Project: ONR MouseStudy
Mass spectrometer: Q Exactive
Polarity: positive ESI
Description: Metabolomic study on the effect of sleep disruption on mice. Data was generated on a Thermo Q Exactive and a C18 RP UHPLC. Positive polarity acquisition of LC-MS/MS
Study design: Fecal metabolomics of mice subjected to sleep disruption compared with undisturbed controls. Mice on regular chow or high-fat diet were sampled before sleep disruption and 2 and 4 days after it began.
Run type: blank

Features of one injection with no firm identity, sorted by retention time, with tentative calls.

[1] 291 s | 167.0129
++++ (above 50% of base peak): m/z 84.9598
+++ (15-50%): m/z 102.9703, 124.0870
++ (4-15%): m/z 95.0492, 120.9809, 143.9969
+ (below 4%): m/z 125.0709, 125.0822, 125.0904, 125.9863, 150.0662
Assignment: Probably not a sample metabolite as such: calcium adduct ion, CaC5H7N2O2+. Estimated probability 0.89.

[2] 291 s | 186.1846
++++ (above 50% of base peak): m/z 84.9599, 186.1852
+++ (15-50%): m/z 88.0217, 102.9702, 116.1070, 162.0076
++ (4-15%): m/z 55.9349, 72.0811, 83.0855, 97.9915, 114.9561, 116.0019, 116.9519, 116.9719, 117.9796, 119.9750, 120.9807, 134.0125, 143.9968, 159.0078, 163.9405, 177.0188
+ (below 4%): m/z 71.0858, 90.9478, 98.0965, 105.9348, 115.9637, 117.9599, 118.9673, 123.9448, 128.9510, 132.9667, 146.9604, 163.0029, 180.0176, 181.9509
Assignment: Ion C11H24NO+, likely [M+H]+ of C11H23NO; structure open. Some main peaks are unassigned, so the spectrum may be mixed.

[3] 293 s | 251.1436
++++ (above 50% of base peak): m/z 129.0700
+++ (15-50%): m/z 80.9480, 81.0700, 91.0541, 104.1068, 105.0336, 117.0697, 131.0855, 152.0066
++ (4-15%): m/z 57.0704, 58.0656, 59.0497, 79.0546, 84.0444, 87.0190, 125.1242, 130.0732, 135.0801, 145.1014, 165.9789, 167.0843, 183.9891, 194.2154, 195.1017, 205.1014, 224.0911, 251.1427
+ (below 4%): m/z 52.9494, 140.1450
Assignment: Ion C18H19O+, likely [M+H]+ of C18H18O; structure open. A better scan would help confirm this. Estimated probability 0.83.
Peak formulas, by exact mass: m/z 57.0704 C4H9+ | m/z 59.0497 C3H7O+ | m/z 79.0546 C6H7+ | m/z 81.0700 C6H9+ | m/z 91.0541 C7H7+ | m/z 105.0336 C7H5O+ | m/z 117.0697 C9H9+ | m/z 129.0700 C10H9+ | m/z 131.0855 C10H11+ | m/z 135.0801 C9H11O+ | m/z 145.1014 C11H13+ | m/z 205.1014 C16H13+ | m/z 251.1427 C18H19O+ precursor

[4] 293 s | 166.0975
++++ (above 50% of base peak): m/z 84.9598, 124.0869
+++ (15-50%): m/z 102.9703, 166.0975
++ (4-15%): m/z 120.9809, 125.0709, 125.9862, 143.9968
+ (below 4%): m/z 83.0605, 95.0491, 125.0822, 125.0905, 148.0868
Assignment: Composition C8H12N3O+; not identified further. A better scan would help confirm this. Some main peaks are unassigned, so the spectrum may be mixed.

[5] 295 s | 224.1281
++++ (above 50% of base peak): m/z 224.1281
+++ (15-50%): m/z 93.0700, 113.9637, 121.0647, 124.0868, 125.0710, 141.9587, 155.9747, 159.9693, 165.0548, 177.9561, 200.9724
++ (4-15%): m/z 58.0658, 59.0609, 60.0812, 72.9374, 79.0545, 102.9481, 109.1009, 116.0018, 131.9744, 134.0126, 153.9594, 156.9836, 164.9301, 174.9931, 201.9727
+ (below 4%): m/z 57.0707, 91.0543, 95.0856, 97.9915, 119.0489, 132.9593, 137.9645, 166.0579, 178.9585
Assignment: Composition C12H18NO3+; not identified further. A better scan would help confirm this. Some main peaks are unassigned, so the spectrum may be mixed.

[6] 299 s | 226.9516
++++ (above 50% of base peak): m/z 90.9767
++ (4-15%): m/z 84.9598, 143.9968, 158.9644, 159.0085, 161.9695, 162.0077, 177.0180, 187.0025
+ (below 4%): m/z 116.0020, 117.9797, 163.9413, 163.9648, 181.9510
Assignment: Reads as inorganic or metal-containing ion. Estimated probability 0.80.

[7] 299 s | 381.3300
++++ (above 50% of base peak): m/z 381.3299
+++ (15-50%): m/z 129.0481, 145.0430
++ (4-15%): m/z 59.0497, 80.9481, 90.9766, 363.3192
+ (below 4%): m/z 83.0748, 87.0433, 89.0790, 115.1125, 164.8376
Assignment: Precursor loses H2O to 363.3192. Small ions: 115.1125 C7H15O+, 87.0433 C4H7O2+, 59.0497 C3H7O+. No formula scored well. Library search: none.

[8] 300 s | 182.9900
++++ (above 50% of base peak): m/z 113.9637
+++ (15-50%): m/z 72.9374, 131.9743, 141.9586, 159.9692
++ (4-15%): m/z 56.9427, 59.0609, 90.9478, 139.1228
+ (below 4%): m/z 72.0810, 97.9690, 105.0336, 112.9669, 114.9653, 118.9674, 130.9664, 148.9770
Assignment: Reads as inorganic or metal-containing ion. Estimated probability 0.80.
